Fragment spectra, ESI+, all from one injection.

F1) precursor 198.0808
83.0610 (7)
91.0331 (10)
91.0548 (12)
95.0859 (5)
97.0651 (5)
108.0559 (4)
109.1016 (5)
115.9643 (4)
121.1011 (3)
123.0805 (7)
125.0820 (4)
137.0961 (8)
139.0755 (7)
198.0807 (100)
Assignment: Best ion formula, uncertain: C7H12N5S+. A better scan would help confirm this. Observed at 715 s.

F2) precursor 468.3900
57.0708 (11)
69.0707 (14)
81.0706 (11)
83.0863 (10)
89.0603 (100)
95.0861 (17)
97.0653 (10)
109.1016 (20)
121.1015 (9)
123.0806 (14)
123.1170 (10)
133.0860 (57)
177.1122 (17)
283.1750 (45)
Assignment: Low-mass fragments fit 109.1016 C8H13+, 95.0861 C7H11+, 89.0603 C4H9O2+. Possible markers: 89.0603 (polyethylene glycol unit). Observed at 716 s.

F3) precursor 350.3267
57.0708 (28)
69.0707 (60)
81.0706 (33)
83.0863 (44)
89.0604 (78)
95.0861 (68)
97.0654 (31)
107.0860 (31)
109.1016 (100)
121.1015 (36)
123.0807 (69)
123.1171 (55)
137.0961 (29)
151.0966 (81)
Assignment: Tentatively 2-[2-(2-tridecoxyethoxy)ethoxy]ethanol, CCCCCCCCCCCCCOCCOCCOCCO or a related isomer (C19H40O4, [M+NH4]+). A better scan would help confirm this. Observed at 733 s.
Possible structures for C19H40O4 [M+NH4]+ (probability): 2-[2-(2-tridecoxyethoxy)ethoxy]ethanol, CCCCCCCCCCCCCOCCOCCOCCO, p=31%; 2-[2-(2-tridecan-2-yloxyethoxy)ethoxy]ethanol, CCCCCCCCCCCC(C)OCCOCCOCCO, p=4%; 2-[2-[2-(11-methyldodecoxy)ethoxy]ethoxy]ethanol, CC(C)CCCCCCCCCCOCCOCCOCCO, p=3%; something else, p=62%

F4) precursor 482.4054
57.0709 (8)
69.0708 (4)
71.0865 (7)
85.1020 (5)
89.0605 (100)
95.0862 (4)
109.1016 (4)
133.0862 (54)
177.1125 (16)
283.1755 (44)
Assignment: Likely formula C25H52O7 ([M+NH4]+, ion C25H56NO7+). Likely class: Organooxygen compounds. Observed at 723 s.
Possible structures for C25H52O7 [M+NH4]+ (probability): CCCCCCCCCCCCCOCCOCCOCCOCCOCCOCCO, p=28%; CCCCCCCCCCCC(C)OCCOCCOCCOCCOCCOCCO (in silico), p=6%; something else, p=66%

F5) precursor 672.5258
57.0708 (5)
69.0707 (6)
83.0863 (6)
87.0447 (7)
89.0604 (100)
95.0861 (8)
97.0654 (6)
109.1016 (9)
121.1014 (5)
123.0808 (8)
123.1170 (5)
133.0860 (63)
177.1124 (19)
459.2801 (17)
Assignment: Likely formula C34H70O11 ([M+NH4]+, ion C34H74NO11+). Likely class: Organooxygen compounds. Observed at 709 s.
Possible structures for C34H70O11 [M+NH4]+ (probability): CCCCCCCCCCCCCCOCCOCCOCCOCCOCCOCCOCCOCCOCCOCCO, p=28%; CCCCCCCCCCCCC(C)OCCOCCOCCOCCOCCOCCOCCOCCOCCOCCO (in silico), p=5%; something else, p=67%

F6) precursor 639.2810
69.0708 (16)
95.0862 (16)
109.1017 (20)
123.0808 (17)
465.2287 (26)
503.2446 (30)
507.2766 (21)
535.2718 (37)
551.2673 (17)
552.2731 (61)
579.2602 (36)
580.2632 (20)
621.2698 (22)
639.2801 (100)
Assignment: Best ion formula, uncertain: C36H39N4O7+. The call may need more than this one scan. Observed at 705 s.

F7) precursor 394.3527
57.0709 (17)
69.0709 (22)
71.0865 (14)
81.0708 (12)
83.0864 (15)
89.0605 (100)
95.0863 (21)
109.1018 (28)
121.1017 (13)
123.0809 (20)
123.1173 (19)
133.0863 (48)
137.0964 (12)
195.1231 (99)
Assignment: Best ion formula, uncertain: C21H48NO5+. Observed at 711 s.
Possible structures for C21H44O5 [M+NH4]+ (probability): 2-[2-[2-(2-tridecoxyethoxy)ethoxy]ethoxy]ethanol, CCCCCCCCCCCCCOCCOCCOCCOCCO, p=37%; something else, p=63%

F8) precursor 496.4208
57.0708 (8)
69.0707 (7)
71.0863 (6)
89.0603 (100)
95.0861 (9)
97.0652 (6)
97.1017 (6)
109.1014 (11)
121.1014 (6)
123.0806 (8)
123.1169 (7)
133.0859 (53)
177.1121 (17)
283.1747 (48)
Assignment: Best ion formula, uncertain: C26H58NO7+. Observed at 721 s.
Possible structures for C26H54O7 [M+NH4]+ (probability): 3,6,9,12,15,18-Hexaoxadotriacontan-1-ol, CCCCCCCCCCCCCCOCCOCCOCCOCCOCCOCCO, p=41%; something else, p=59%

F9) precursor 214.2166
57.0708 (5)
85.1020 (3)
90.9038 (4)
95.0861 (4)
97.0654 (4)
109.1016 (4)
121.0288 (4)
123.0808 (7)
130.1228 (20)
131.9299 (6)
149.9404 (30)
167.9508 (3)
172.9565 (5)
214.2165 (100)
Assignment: Likely formula C13H27NO ([M+H]+, ion C13H28NO+). Observed at 703 s.

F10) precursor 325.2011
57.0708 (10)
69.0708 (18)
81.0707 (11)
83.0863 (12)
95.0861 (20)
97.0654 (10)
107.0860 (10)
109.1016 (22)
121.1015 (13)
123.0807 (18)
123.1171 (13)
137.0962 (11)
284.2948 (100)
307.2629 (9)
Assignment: Best ion formula, uncertain: C18H29O5+. The call may need more than this one scan. Observed at 707 s.

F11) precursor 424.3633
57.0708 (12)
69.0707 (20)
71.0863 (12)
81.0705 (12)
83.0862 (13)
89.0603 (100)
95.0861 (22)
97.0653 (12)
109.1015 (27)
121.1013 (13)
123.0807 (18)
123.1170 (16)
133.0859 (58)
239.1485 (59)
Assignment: [M+NH4]+ of C22H46O6; probably Laureth-5, CCCCCCCCCCCCOCCOCCOCCOCCOCCO or a near isomer. Observed at 723 s.
Possible structures for C22H46O6 [M+NH4]+ (probability): Laureth-5, CCCCCCCCCCCCOCCOCCOCCOCCOCCO, p=18%; CCCCCCCCCCC(C)OCCOCCOCCOCCOCCO, p=8%; CCCCCCCCCC(CC)OCCOCCOCCOCCOCCO, p=5%; something else, p=69%

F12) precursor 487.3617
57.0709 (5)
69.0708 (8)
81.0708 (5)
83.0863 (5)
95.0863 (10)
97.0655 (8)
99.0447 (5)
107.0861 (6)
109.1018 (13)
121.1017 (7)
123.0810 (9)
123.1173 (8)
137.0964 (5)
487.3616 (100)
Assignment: Best ion formula, uncertain: C25H52NaO7+. This ion alone may not settle the call. Observed at 714 s.

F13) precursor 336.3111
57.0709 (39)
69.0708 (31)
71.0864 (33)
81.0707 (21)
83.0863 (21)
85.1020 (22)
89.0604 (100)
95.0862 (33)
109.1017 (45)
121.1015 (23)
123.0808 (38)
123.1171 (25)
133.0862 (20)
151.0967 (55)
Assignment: [M+NH4]+ of C18H38O4; probably Triethylene Glycol Monododecyl Ether, CCCCCCCCCCCCOCCOCCOCCO or a near isomer. Observed at 717 s.
Possible structures for C18H38O4 [M+NH4]+ (probability): Triethylene Glycol Monododecyl Ether, CCCCCCCCCCCCOCCOCCOCCO, p=46%; something else, p=54%

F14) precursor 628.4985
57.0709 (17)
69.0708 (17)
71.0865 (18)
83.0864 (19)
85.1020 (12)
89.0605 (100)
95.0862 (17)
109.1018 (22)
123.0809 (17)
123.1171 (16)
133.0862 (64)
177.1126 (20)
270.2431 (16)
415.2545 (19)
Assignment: Low-mass fragments fit 109.1018 C8H13+, 95.0862 C7H11+, 89.0605 C4H9O2+. Possible markers: 89.0605 (polyethylene glycol unit). Observed at 728 s.

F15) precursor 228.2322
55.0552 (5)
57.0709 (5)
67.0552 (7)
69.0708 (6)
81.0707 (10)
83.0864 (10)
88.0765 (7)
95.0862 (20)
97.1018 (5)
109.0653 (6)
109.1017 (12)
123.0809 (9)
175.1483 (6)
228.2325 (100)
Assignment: Best ion formula, uncertain: C14H30NO+. Observed at 723 s.
Possible structures for C14H29NO [M+H]+ (probability): Tetradecanamide, CCCCCCCCCCCCCC(N)=O, p=24%; something else, p=76%

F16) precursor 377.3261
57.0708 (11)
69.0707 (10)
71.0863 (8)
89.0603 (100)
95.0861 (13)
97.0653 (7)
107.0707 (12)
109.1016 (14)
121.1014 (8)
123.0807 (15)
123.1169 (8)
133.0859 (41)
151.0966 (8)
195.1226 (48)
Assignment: Tentatively 2-[2-[2-(2-tridecoxyethoxy)ethoxy]ethoxy]ethanol, CCCCCCCCCCCCCOCCOCCOCCOCCO or a related isomer (C21H44O5, [M+H]+). Likely class: Organooxygen compounds. Observed at 722 s.
Possible structures for C21H44O5 [M+H]+ (probability): 2-[2-[2-(2-tridecoxyethoxy)ethoxy]ethoxy]ethanol, CCCCCCCCCCCCCOCCOCCOCCOCCO, p=58%; something else, p=42%

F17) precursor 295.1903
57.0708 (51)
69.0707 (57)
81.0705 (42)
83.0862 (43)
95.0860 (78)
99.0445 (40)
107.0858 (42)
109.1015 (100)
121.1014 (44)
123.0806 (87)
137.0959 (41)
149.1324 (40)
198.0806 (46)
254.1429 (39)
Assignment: Likely formula C17H26O4 ([M+H]+, ion C17H27O4+). Observed at 715 s.

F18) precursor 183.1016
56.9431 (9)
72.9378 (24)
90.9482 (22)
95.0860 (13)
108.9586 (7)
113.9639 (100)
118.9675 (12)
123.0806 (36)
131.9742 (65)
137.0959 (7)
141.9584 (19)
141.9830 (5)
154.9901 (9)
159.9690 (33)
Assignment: Best ion formula, uncertain: C10H15O3+. A better scan would help confirm this. Some main peaks are unassigned, so the spectrum may be mixed. Observed at 721 s.

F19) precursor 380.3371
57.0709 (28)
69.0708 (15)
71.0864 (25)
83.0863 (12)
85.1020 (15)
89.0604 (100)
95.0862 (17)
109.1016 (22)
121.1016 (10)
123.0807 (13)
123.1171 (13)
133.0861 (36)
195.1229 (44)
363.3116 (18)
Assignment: [M+NH4]+ of C20H42O5; probably 3,6,9,12-Tetraoxatetracosan-1-ol, CCCCCCCCCCCCOCCOCCOCCOCCO or a near isomer. Likely class: Organooxygen compounds. Observed at 717 s.
Possible structures for C20H42O5 [M+NH4]+ (probability): 3,6,9,12-Tetraoxatetracosan-1-ol, CCCCCCCCCCCCOCCOCCOCCOCCO, p=41%; something else, p=59%

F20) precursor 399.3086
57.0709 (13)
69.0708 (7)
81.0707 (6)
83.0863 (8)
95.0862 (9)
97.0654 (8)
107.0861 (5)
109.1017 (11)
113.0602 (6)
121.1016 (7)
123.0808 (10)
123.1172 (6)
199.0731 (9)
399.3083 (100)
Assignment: Best ion formula, uncertain: C21H44NaO5+. This ion alone may not settle the call. Observed at 728 s.

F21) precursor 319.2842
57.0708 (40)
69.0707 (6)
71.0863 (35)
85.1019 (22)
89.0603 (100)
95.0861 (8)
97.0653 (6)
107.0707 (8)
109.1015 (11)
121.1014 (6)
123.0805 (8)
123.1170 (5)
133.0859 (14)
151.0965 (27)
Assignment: [M+H]+ of C18H38O4; probably Triethylene Glycol Monododecyl Ether, CCCCCCCCCCCCOCCOCCOCCO or a near isomer. Observed at 716 s.
Possible structures for C18H38O4 [M+H]+ (probability): Triethylene Glycol Monododecyl Ether, CCCCCCCCCCCCOCCOCCOCCO, p=78%; something else, p=22%

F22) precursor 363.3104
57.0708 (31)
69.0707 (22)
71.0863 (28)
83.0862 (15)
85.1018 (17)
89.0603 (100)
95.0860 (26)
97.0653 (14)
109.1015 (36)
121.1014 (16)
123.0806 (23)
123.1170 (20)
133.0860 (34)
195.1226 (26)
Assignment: Tentatively 3,6,9,12-Tetraoxatetracosan-1-ol, CCCCCCCCCCCCOCCOCCOCCOCCO or a related isomer (C20H42O5, [M+H]+). Observed at 721 s.
Possible structures for C20H42O5 [M+H]+ (probability): 3,6,9,12-Tetraoxatetracosan-1-ol, CCCCCCCCCCCCOCCOCCOCCOCCO, p=62%; 2-[2-[2-[2-(3-methylundecoxy)ethoxy]ethoxy]ethoxy]ethanol, CCCCCCCCC(C)CCOCCOCCOCCOCCO, p=4%; 2-[2-[2-[2-(5-methylundecoxy)ethoxy]ethoxy]ethoxy]ethanol, CCCCCCC(C)CCCCOCCOCCOCCOCCO, p=3%; something else, p=31%

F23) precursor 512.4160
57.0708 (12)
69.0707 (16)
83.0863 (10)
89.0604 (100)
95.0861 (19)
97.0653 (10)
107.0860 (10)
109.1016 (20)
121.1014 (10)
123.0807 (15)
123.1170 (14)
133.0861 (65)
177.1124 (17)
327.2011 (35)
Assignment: Tentatively Dodecylheptaglycol, CCCCCCCCCCCCOCCOCCOCCOCCOCCOCCOCCO or a related isomer (C26H54O8, [M+NH4]+). Likely class: Organooxygen compounds. Observed at 709 s.
Possible structures for C26H54O8 [M+NH4]+ (probability): Dodecylheptaglycol, CCCCCCCCCCCCOCCOCCOCCOCCOCCOCCOCCO, p=64%; something else, p=36%

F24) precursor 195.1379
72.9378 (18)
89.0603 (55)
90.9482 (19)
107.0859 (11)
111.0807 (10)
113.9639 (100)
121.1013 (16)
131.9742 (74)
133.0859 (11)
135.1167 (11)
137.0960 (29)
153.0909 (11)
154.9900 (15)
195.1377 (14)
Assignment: Likely formula C12H18O2 ([M+H]+, ion C12H19O2+). Some main peaks are unassigned, so the spectrum may be mixed. Observed at 720 s.

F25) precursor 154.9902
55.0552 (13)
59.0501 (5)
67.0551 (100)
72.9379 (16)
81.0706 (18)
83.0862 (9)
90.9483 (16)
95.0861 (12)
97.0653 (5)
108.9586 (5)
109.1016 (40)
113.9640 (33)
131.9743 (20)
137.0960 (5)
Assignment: Reads as iron adduct ion (FeC4H7N2O+). Observed at 716 s.

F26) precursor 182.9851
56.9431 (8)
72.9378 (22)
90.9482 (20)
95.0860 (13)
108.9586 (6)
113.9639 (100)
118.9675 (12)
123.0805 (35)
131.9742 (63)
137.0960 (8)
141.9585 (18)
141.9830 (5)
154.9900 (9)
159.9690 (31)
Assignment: Reads as inorganic or metal-containing ion. Observed at 720 s.

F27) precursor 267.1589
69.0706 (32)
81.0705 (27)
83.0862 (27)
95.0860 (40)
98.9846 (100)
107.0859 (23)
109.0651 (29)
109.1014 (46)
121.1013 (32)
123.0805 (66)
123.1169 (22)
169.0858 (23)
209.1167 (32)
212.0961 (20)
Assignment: Composition C15H23O4+; not identified further. Observed at 719 s.

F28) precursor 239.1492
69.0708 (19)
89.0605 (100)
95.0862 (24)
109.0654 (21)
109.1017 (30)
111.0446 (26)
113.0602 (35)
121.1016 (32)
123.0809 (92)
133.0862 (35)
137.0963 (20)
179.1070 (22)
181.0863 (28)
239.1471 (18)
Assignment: Tentatively pentaethylene glycol, OCCOCCOCCOCCOCCO (C10H22O6, [M+H]+). Observed at 724 s.
Possible structures for C10H22O6 [M+H]+ (probability): pentaethylene glycol, OCCOCCOCCOCCOCCO, p=56%; something else, p=44%

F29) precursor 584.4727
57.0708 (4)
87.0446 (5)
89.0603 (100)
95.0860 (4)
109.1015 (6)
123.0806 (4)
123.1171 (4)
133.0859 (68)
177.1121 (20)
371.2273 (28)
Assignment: Tentatively CCCCCCCCCCCCCCOCCOCCOCCOCCOCCOCCOCCOCCO or a related isomer (C30H62O9, [M+NH4]+). Likely class: Organooxygen compounds. Observed at 719 s.
Possible structures for C30H62O9 [M+NH4]+ (probability): CCCCCCCCCCCCCCOCCOCCOCCOCCOCCOCCOCCOCCO, p=57%; something else, p=43%

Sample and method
Listed for the study as a whole: Synechococcus, environmental samples
Instrument: Q Exactive
Method: Neg mode, MS1
Material: marine DOM
Dataset: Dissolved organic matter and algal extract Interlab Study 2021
Keywords: Marine water, Phytoplankton
